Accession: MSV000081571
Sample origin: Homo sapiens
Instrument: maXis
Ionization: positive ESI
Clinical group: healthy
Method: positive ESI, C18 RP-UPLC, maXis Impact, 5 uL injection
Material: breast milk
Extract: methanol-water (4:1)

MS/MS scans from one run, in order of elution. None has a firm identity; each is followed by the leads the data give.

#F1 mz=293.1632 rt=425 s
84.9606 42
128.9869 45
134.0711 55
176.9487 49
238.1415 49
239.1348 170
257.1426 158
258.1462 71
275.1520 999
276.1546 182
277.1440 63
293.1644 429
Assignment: Precursor loses H2O to 275.1520, 2 H2O to 257.1426. No confident formula. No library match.

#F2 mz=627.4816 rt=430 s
136.0736 61
154.0914 69
172.0945 60
219.0525 54
303.1802 94 C15H27O6+
308.0986 99
310.0004 69
314.3446 69
323.2916 61 C19H40NaO2+
325.2357 999
326.2359 86
327.1389 54
328.1253 74
339.2281 75
341.3063 186 C21H41O3+
342.3018 76
400.4864 56
405.7262 70
420.0371 52
447.7219 69
506.3777 67
556.3423 105
568.2093 52
569.1533 50
574.3464 69
577.0126 53
622.0319 56
624.0381 229
Assignment: Best ion formula, uncertain: C34H68NaO8+.

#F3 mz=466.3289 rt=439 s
98.9903 45
155.0136 49
294.3154 999 C20H40N+
295.3182 309
296.3241 90
303.1800 62
312.3283 246
313.3281 65
392.2908 63 C20H43NO4P+ (C3H6O2 lost)
448.3125 103
464.3169 48
466.3286 64 precursor
Assignment: Likely the lipid LPE O-18:1 (C23H48NO6P, [M+H]+). This scan alone may not settle the call.

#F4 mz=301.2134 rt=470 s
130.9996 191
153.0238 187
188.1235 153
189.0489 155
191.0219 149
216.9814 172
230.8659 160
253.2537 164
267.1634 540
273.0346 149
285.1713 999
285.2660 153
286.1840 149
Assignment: Best ion formula, uncertain: C18H30NaO2+. This scan alone may not settle the call. Some main peaks are unassigned, so the spectrum may be mixed.

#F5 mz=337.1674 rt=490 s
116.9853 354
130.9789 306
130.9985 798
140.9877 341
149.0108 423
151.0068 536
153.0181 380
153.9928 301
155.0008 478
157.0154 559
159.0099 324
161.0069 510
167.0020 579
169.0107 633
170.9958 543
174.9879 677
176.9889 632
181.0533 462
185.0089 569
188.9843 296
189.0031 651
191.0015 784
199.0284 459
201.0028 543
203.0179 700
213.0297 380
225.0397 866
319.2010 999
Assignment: Reads as metal adduct ion. This scan alone may not settle the call.

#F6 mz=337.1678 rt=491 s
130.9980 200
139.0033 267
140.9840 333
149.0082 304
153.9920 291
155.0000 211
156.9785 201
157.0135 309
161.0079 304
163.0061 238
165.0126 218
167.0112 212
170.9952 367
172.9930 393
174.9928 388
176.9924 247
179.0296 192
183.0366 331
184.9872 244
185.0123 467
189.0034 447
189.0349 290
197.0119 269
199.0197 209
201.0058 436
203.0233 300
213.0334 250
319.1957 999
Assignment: Reads as metal adduct ion. This scan alone may not settle the call.

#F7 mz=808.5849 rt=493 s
86.0988 55
97.1023 67
144.9745 52
146.9790 247
147.0017 61
164.9866 61
184.0739 999 C5H15NO4P+
185.0749 100
204.1863 60
207.9989 257
257.0681 54
413.2136 80
449.2393 79
466.2575 52 C21H41NO8P+
482.7506 62
531.2640 142
552.2678 65
603.5328 136 C39H71O4+
604.5348 65
625.5150 277 C34H74O7P+
626.5154 111
626.5783 82
749.5082 163 C43H74O8P+ (C3H9N lost)
750.0875 53
750.5153 128
750.5811 75 C44H81NO6P+ (C2H2O2 lost)
806.5696 116
808.5839 455 precursor
Assignment: C46H83NO8P+; most likely C46H82NO8P as [M+H]+. No structure assigned. Class: Glycerophospholipids.

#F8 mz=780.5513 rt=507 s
109.1050 88
124.9996 42
146.9833 293 C4H4O4P+
164.9928 67 C2H7NaO5P+
184.0748 999 C12H10NO+
185.0775 110
295.3325 52
575.5019 177
576.5056 114
597.4846 377
598.4899 147
599.5027 57
721.4846 286
722.4739 153 C38H70NNaO8P+ (C4H10 lost)
722.5303 67
723.4825 64
723.5188 54
780.5512 381 precursor
Assignment: Best ion formula, uncertain: C42H80NNaO8P+. Class: Glycerophospholipids.

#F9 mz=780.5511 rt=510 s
86.1009 60
121.1032 43
146.9813 313
184.0734 999 C5H15NO4P+
185.0747 53
274.0926 48
363.2370 44
389.3047 116 C25H41O3+
390.3188 48
502.3400 62
575.5046 160 C37H67O4+
597.4882 345
598.5042 100
598.5511 80
599.5120 50
721.4781 353 C41H70O8P+ (C3H9N lost)
722.4965 69
780.5558 221 precursor
Assignment: Tentatively the lipid PC 36:5 (C44H78NO8P, [M+H]+).

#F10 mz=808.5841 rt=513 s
146.9822 889 C2H5NaO4P+
164.9937 68
184.0730 369
465.2380 44 C23H39NaO6P+
603.5372 359 C39H71O4+
604.5402 159
622.4820 41 C33H69NO7P+
623.5003 80
625.5161 983
626.5229 416 C35H74NNaO4P+
626.5845 122
627.5218 65
627.5851 77 C39H80O3P+
747.4995 40
749.5101 759 C41H75NaO8P+ (C3H9N lost)
750.5146 297
750.5770 170
751.5178 98
751.5801 55
806.5665 81
808.5823 999 precursor
Assignment: The ion is C44H84NNaO8P+. Class: Glycerophospholipids.

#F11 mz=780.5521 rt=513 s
86.0980 60
146.9820 999 C2H5NaO4P+
164.9933 62 C2H7NaO5P+
184.0736 166
465.2367 54 C23H39NaO6P+
575.5034 462
576.5061 135
577.5159 48 C35H70NaO4+
597.4860 806
598.4877 341
598.5555 76
599.4960 111
721.4773 679 C39H71NaO8P+ (C3H9N lost)
722.4819 272
723.4861 69
780.5513 734 precursor
Assignment: Tentatively the lipid PC 34:2 (C42H80NO8P, [M+Na]+).

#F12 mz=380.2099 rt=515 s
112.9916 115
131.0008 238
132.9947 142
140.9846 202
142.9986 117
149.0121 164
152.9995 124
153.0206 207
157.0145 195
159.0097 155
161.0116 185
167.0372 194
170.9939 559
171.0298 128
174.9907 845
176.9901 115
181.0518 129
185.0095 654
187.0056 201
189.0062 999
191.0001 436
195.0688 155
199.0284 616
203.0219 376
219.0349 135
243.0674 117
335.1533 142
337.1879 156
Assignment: Reads as metal adduct ion.

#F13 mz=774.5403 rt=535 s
79.0573 58
125.1396 56
135.1169 60 C10H15+
184.0736 999 C5H15NO4P+
186.0816 49
189.1594 60
199.1588 50
280.2705 48
305.2957 68
334.3055 55
336.3394 61
341.3083 54
342.3032 59
354.2800 59 C24H36NO+
385.2724 377
386.2862 140 C28H36N+
389.3069 238 C25H41O3+
390.2724 73
392.2942 78
589.5109 88
601.5236 80
603.5359 49 C39H71O4+
630.5498 57
631.5672 432 C41H75O4+
632.5544 74
632.5931 79
633.5129 61
772.5165 54
Assignment: Best ion formula, uncertain: C45H77NO7P+. This scan alone may not settle the call.

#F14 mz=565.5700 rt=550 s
93.0733 51
119.0831 49
171.1142 64
173.1314 57
184.0777 95
225.1699 47
229.9935 42
255.1734 40
281.2966 136 C18H37N2+
282.2787 999 C18H36NO+
283.2810 182
299.3061 166 C18H39N2O+
309.3323 122
310.3114 774 C20H40NO+
311.3158 284
312.3073 51
327.3405 174
328.3392 74
415.2968 42
565.5654 117 precursor
Assignment: Tentatively N-[2-(hexadecanoylamino)ethyl]octadecanamide, CCCCCCCCCCCCCCCCCC(=O)NCCNC(=O)CCCCCCCCCCCCCCC or a related isomer (C36H72N2O2, [M+H]+). This scan alone may not settle the call.
Candidates for C36H72N2O2 [M+H]+, with the chance of each: N-[2-(hexadecanoylamino)ethyl]octadecanamide, CCCCCCCCCCCCCCCCCC(=O)NCCNC(=O)CCCCCCCCCCCCCCC, p=0.66; none of these, p=0.34

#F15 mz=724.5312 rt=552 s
93.0749 50
95.0855 67 C7H11+
131.0831 68
147.1137 61
149.1340 50
172.1181 55
184.0737 289 C5H15NO4P+
191.1795 61 C14H23+
203.1823 117
215.1825 50
266.2853 124 C18H36N+
267.2843 54
279.2663 182
280.2796 73
284.2923 66
291.2134 77
337.2722 132 C21H37O3+
361.2744 999 C23H37O3+
362.2816 189 C19H41NO3P+
363.2852 70
364.2603 198 C18H39NO4P+
438.3043 78
505.3364 58
542.4927 71 C36H64NO2+
543.4909 97
584.5080 81
666.4926 110
679.4748 57
Assignment: Best ion formula, uncertain: C41H75NO7P+. Class: Glycerophospholipids.

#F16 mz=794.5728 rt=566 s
86.0986 57
97.1017 61 C7H13+
108.0799 73 C7H10N+
109.1021 135 C8H13+
111.1285 70
119.0992 57
131.0818 53
133.0980 78
137.1335 93 C10H17+
145.1037 56
164.0099 78 C4H7NO4P+
169.1990 55
184.0736 999 C5H15NO4P+
186.0803 81
305.9789 53
323.3025 53
337.1765 64 C15H30O6P+
341.2999 59
356.2926 88
605.5496 113 C39H73O4+
606.5571 67
607.5469 85 C42H71O2+
651.5458 483 C40H76O4P+
652.5414 334 C39H75NO4P+
653.5529 871 C43H73O4+
654.5502 508
655.5635 174 C43H75O4+
791.5592 77
Assignment: Best ion formula, uncertain: C45H81NO8P+. Class: Glycerophospholipids.

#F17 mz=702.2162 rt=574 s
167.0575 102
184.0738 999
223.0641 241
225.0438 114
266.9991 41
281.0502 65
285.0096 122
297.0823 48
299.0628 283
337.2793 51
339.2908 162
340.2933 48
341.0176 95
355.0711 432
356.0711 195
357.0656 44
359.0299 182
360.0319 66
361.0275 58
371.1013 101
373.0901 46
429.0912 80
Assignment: Reads as siloxane background ion.

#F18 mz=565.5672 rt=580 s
281.2945 203 C18H37N2+
282.2784 965 C18H36NO+
283.2831 260
284.2908 52
299.3065 148 C18H39N2O+
300.3087 64
309.3249 137 C20H41N2+
309.3621 45
310.3113 999 C20H40NO+
311.3170 156
312.3146 58
327.3383 90 C20H43N2O+
328.3448 54
565.5608 66 precursor
Assignment: [M+H]+ of C36H72N2O2; probably N-[2-(hexadecanoylamino)ethyl]octadecanamide, CCCCCCCCCCCCCCCCCC(=O)NCCNC(=O)CCCCCCCCCCCCCCC or a near isomer. Class: Fatty Acyls.
Candidates for C36H72N2O2 [M+H]+, with the chance of each: N-[2-(hexadecanoylamino)ethyl]octadecanamide, CCCCCCCCCCCCCCCCCC(=O)NCCNC(=O)CCCCCCCCCCCCCCC, p=0.73; none of these, p=0.27

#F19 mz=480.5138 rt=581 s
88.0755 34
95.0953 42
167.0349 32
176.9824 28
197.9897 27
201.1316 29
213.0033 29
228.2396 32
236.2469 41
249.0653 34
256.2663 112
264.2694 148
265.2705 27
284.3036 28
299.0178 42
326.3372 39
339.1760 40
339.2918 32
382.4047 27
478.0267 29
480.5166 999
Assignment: Best ion formula, uncertain: C32H66NO+.
